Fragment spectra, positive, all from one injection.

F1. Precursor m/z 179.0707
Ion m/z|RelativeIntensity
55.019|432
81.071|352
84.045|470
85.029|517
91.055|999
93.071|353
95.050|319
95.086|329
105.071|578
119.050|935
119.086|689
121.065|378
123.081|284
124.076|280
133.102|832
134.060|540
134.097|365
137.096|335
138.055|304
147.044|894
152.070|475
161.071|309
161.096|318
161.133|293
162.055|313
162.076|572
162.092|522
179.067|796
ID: Neutral losses: CH4O to 147.044, C2H4O2 to 119.050, C2H2O3 to 105.071, C3H2O3 to 93.071. Small ions: 138.055 C7H8NO2+, 134.060 C8H8NO+, 123.081 C8H11O+, 121.065 C8H9O+, 119.086 C9H11+, 105.071 C8H9+, 95.050 C6H7O+, 93.071 C7H9+, 91.055 C7H7+, 85.029 C4H5O2+, 84.045 C4H6NO+, 81.071 C6H9+. Eluted at 625 s.

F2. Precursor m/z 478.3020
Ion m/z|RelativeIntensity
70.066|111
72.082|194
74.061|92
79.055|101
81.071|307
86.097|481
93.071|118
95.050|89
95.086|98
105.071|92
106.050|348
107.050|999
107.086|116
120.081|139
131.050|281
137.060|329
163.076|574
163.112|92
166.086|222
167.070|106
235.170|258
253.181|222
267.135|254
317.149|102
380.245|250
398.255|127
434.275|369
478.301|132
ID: Small ions: 131.050 C9H7O+, 120.081 C8H10N+, 107.086 C8H11+, 107.050 C7H7O+, 106.050 C3H8NO3+, 105.071 C8H9+, 95.086 C7H11+, 95.050 C6H7O+, 93.071 C7H9+, 86.097 C5H12N+, 81.071 C6H9+, 79.055 C6H7+, 74.061 C3H8NO+, 72.082 C4H10N+. Eluted at 626 s.

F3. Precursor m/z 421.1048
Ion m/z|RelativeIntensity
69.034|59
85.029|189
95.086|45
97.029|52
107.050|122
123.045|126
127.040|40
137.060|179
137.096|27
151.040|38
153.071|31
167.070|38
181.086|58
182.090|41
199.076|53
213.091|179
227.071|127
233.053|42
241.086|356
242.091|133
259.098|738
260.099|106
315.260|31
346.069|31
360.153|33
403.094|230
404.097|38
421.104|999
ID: Small ions: 127.040 C6H7O3+, 123.045 C7H7O2+, 107.050 C7H7O+, 97.029 C5H5O2+, 95.086 C7H11+, 85.029 C4H5O2+, 69.034 C4H5O+. Eluted at 626 s.

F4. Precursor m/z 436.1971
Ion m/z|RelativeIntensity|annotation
69.034|39|
81.034|31|
85.029|132|C4H5O2+
87.009|57|C3H3O3+
91.055|57|C7H7+
93.071|521|C7H9+
94.074|34|
95.086|512|C7H11+
96.090|39|
97.029|76|C5H5O2+
105.019|161|C3H5O4+
107.049|43|C7H7O+
107.086|461|C8H11+
108.090|45|
109.029|43|C6H5O2+
127.040|130|C6H7O3+
135.117|999|C10H15+
136.121|103|
137.060|42|C8H9O2+
145.050|48|C6H9O4+
149.024|41|C8H5O3+
153.128|168|C10H17O+
162.077|34|
194.081|58|C10H12NO3+
231.051|63|C9H11O7+
249.061|87|
257.119|109|C16H17O3+ (C6H13NO5 lost)
436.196|50|precursor
ID: C22H30NO8+; most likely C22H26O8 as [M+NH4]+. No structure assigned. This scan alone may not settle the call. Eluted at 623 s.

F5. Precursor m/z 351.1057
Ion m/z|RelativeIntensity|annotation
72.081|42|
91.055|193|C7H7+
97.029|72|C5H5O2+
107.050|67|C7H7O+
109.102|50|C8H13+
117.070|48|C9H9+
131.086|72|C10H11+
137.060|59|C8H9O2+
139.050|47|
145.066|58|C10H9O+
155.107|53|C9H15O2+ (C6H5NaO6 lost)
159.081|129|C11H11O+ (C4H9NaO7 lost)
161.059|47|
165.055|53|C9H9O3+ (C6H11NaO5 lost)
173.118|69|C9H17O3+ (C6H3NaO5 lost)
175.076|245|C11H11O2+ (C4H9NaO6 lost)
177.092|47|C11H13O2+ (C4H7NaO6 lost)
187.076|62|C12H11O2+ (C3H9NaO6 lost)
189.055|59|C11H9O3+ (C4H11NaO5 lost)
191.071|120|C11H11O3+ (C4H9NaO5 lost)
197.062|89|C13H9O2+ (C2H11NaO6 lost)
201.092|151|C13H13O2+ (C2H7NaO6 lost)
219.103|52|C13H15O3+ (C2H5NaO5 lost)
229.087|200|C14H13O3+ (CH7NaO5 lost)
247.098|867|C14H15O4+ (CH5NaO4 lost)
248.100|122|
292.203|308|
351.105|999|precursor
ID: C15H20NaO8+; most likely C15H20O8 as [M+Na]+. No structure assigned. Eluted at 626 s.

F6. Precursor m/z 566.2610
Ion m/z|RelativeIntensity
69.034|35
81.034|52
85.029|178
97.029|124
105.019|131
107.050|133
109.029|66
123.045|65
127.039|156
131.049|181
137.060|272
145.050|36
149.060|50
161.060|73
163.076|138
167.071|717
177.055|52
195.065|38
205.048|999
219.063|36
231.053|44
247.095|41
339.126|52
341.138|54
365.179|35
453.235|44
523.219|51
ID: Small ions: 127.039 C6H7O3+, 123.045 C7H7O2+, 109.029 C6H5O2+, 107.050 C7H7O+, 105.019 C3H5O4+, 97.029 C5H5O2+, 85.029 C4H5O2+, 81.034 C5H5O+. Eluted at 623 s.

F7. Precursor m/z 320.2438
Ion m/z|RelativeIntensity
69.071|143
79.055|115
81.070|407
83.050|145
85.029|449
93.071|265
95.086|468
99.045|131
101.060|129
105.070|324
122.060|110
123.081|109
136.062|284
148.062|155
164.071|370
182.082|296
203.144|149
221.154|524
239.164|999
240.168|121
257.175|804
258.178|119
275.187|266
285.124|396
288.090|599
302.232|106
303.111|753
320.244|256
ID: Ion formula probably C16H34NO5+. Eluted at 624 s.

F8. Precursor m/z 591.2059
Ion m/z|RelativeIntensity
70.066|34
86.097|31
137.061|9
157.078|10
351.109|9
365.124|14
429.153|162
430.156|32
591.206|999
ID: Neutral losses: C6H10O5 to 429.153. Small ions: 137.061 C8H9O2+, 86.097 C5H12N+, 70.066 C4H8N+. Eluted at 628 s.

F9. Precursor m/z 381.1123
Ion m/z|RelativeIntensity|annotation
79.055|33|
84.045|102|C4H6NO+
86.097|102|C5H12N+
95.050|72|C6H7O+
107.050|104|C7H7O+
123.045|999|C7H7O2+
124.048|87|
130.050|60|C5H8NO3+
136.040|54|C7H6NO2+
137.060|172|C8H9O2+
141.037|42|C7H9OS+
163.022|342|C9H7OS+
164.025|51|
169.032|273|C8H9O2S+
170.035|31|
195.048|150|C10H11O2S+ (C7H10N2O4 lost)
207.048|61|C11H11O2S+ (C6H10N2O4 lost)
223.043|85|C11H11O3S+ (C6H10N2O3 lost)
243.044|217|C9H11N2O4S+ (C8H10O2 lost)
245.187|55|
278.086|373|C14H16NO3S+ (C3H5NO3 lost)
279.089|102|
298.075|180|C13H16NO5S+ (C4H5NO lost)
299.078|33|
306.080|447|C15H16NO4S+ (C2H5NO2 lost)
307.084|134|
381.111|120|precursor
ID: Ion formula probably C17H21N2O6S+. Eluted at 625 s.

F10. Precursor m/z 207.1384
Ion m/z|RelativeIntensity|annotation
81.071|192|C6H9+ (C7H10O2 lost)
84.960|999|
91.055|264|C7H7+ (C6H12O2 lost)
95.086|147|C7H11+ (C6H8O2 lost)
102.971|421|
105.071|183|C8H9+ (C5H10O2 lost)
107.086|282|C8H11+ (C5H8O2 lost)
119.050|264|C8H7O+ (C5H12O lost)
119.086|181|C9H11+ (C4H8O2 lost)
120.982|431|
121.065|415|C8H9O+ (C5H10O lost)
123.081|174|C8H11O+ (C5H8O lost)
135.045|582|C8H7O2+ (C5H12 lost)
138.092|179|
143.997|511|
147.045|165|
147.117|204|C11H15+ (C2H4O2 lost)
149.097|297|C10H13O+ (C3H6O lost)
151.076|614|C9H11O2+ (C4H8 lost)
162.092|141|
164.047|141|
165.128|175|C11H17O+ (C2H2O lost)
179.071|176|
180.065|155|
189.128|150|C13H17O+ (H2O lost)
190.050|153|
190.087|229|
207.139|350|precursor
ID: The ion is C13H19O2+. Eluted at 624 s.
Possible structures for C13H18O2 [M+H]+ (probability): 7% CC1=CCC2(O1)C(C)=CC(=O)CC2(C)C; 4% Benzyl hexanoate, CCCCCC(=O)OCc1ccccc1; 3% 3,5,5-trimethyl-4-[(E)-3-oxobut-1-enyl]cyclohex-2-en-1-one, CC(=O)C=CC1C(C)=CC(=O)CC1(C)C; 86% none of these

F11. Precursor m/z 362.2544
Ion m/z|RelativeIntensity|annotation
67.055|150|C5H7+
79.055|208|C6H7+
81.071|360|C6H9+
88.076|85|
91.055|121|C7H7+
93.071|299|C7H9+
95.050|171|C6H7O+
95.086|316|C7H11+
97.102|81|C7H13+
99.081|151|C6H11O+
105.071|86|C8H9+
107.050|169|C7H7O+
107.086|218|C8H11+
109.065|396|C7H9O+
121.065|175|C8H9O+
121.101|140|C9H13+
123.081|343|C8H11O+
125.096|86|C8H13O+
127.076|82|C7H11O2+
137.060|490|C8H9O2+
137.096|166|C9H13O+
149.097|85|C10H13O+
151.039|343|C8H7O3+
167.070|331|C9H11O3+ (C9H25NO3 lost)
273.185|79|
291.196|999|C18H27O3+ (H9NO3 lost)
309.206|229|
327.217|189|
ID: [M+NH4]+ of C18H32O6; a weak lead is delta14-9-PhytoF, CCC(O)C=CC(O)C1CC(O)C(CCCCCCCC(=O)O)O1 or something close to it. Eluted at 627 s.
Possible structures for C18H32O6 [M+NH4]+ (probability): 12% delta14-10-PhytoF, CCC(O)C=CC1OC(C(O)CCCCCCCC(=O)O)CC1O; 6% delta14-9-PhytoF, CCC(O)C=CC(O)C1CC(O)C(CCCCCCCC(=O)O)O1; 6% FA 18:2+4O, CCC(O)C1CC(O)C(C=CC(O)CCCCCCCC(=O)O)O1; 5% delta10-13-PhytoF, CCC1OC(C(O)C=CC(O)CCCCCCCC(=O)O)CC1O; 71% none of these

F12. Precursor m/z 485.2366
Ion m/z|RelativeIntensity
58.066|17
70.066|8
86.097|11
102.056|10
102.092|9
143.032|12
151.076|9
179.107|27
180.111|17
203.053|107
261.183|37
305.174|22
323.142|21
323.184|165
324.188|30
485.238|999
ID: C22H38NaO10+; most likely C22H38O10 as [M+Na]+. No structure assigned. Eluted at 628 s.

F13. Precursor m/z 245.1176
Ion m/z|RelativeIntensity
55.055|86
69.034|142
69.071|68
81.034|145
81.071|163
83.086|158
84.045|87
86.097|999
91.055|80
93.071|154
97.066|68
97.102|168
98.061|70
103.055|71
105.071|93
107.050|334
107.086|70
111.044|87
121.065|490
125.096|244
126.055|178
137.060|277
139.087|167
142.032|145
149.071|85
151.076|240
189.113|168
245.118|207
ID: Small ions: 139.087 C7H11N2O+, 125.096 C8H13O+, 121.065 C8H9O+, 111.044 C6H7O2+, 107.086 C8H11+, 107.050 C7H7O+, 105.071 C8H9+, 103.055 C8H7+, 98.061 C5H8NO+, 97.102 C7H13+, 97.066 C6H9O+, 93.071 C7H9+, 91.055 C7H7+, 86.097 C5H12N+, 84.045 C4H6NO+, 83.086 C6H11+, 81.071 C6H9+, 81.034 C5H5O+, 69.071 C5H9+, 69.034 C4H5O+. Eluted at 629 s.

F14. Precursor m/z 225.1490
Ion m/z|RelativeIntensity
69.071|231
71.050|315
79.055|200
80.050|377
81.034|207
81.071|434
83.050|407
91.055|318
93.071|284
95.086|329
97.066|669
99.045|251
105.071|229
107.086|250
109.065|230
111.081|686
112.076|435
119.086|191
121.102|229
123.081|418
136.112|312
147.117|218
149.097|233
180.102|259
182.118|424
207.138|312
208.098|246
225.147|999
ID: Neutral losses: H2O to 207.138. Small ions: 149.097 C10H13O+, 123.081 C8H11O+, 121.102 C9H13+, 119.086 C9H11+, 111.081 C7H11O+, 109.065 C7H9O+, 107.086 C8H11+, 105.071 C8H9+, 99.045 C5H7O2+, 97.066 C6H9O+, 95.086 C7H11+, 93.071 C7H9+, 91.055 C7H7+, 83.050 C5H7O+, 81.071 C6H9+, 81.034 C5H5O+, 79.055 C6H7+, 71.050 C4H7O+. Eluted at 625 s.

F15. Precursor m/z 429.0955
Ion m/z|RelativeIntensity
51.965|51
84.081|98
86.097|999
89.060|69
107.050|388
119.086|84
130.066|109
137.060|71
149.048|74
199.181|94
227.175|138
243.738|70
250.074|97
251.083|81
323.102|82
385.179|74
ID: Small ions: 130.066 C9H8N+, 119.086 C9H11+, 107.050 C7H7O+, 89.060 C4H9O2+, 86.097 C5H12N+, 84.081 C5H10N+. Eluted at 625 s.

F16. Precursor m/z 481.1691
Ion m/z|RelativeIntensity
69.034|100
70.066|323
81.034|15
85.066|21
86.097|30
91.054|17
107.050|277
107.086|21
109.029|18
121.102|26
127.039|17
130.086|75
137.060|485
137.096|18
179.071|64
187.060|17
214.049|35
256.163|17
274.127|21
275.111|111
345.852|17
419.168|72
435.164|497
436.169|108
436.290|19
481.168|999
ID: Small ions: 121.102 C9H13+, 107.050 C7H7O+, 86.097 C5H12N+, 70.066 C4H8N+, 69.034 C4H5O+. Eluted at 628 s.

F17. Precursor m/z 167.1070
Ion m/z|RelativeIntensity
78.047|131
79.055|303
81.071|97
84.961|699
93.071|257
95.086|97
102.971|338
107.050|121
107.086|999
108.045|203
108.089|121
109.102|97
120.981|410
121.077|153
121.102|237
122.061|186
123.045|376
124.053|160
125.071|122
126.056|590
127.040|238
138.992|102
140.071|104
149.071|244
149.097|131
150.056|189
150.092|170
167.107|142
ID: C10H15O2+; most likely C10H14O2 as [M+H]+. No structure assigned. Eluted at 628 s.

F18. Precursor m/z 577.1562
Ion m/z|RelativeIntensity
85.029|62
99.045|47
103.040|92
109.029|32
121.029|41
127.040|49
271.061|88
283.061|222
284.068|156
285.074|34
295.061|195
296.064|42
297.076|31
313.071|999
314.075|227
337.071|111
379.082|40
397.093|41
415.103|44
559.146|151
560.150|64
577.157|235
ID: The ion is C27H29O14+. Eluted at 628 s.

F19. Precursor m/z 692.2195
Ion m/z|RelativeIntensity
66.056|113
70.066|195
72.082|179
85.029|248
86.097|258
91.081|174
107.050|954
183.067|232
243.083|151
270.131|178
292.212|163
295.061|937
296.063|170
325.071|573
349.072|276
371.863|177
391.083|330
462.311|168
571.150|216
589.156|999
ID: Small ions: 107.050 C7H7O+, 86.097 C5H12N+, 85.029 C4H5O2+, 72.082 C4H10N+, 70.066 C4H8N+. Eluted at 623 s.

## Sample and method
Sample origin: Cyrtopodium glutiniferum
Instrument: Q Exactive Plus
Preparation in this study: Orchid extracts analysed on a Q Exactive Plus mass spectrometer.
Study: Cyrtopodium glutiniferum Atlantic Forest
